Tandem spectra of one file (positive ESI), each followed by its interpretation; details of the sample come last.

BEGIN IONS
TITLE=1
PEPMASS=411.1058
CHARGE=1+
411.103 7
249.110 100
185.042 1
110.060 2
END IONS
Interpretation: Best ion formula, uncertain: C20H20NaO8+. A better scan would help confirm this. Elutes at 242 s. Collision energy 30.

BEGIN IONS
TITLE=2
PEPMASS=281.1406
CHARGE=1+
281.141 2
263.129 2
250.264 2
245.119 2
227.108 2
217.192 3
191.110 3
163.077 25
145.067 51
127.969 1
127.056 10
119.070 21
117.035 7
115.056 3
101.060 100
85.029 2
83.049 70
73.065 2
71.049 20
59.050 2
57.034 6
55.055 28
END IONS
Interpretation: Low-mass fragments fit 119.070 C5H11O3+, 101.060 C5H9O2+, 83.049 C5H7O+, 71.049 C4H7O+, 57.034 C3H5O+, 55.055 C4H7+. Elutes at 242 s. Collision energy 30.

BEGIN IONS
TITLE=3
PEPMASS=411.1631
411.163 45 C18H28NaO9+ (precursor)
249.110 100 C12H18NaO4+
END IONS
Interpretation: Best ion formula, uncertain: C18H28NaO9+. A better scan would help confirm this. The spectrum may be mixed. Elutes at 244 s. Collision energy 30.

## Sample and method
Species: Arabidopsis thaliana
Mass spectrometer: Thermo Q Exactive HF hybrid Orbitrap
Material: plant tissue
Method: HILIC amide, positive mode
Project: Arabidopsis Nit1 knockout metabolomics
Repository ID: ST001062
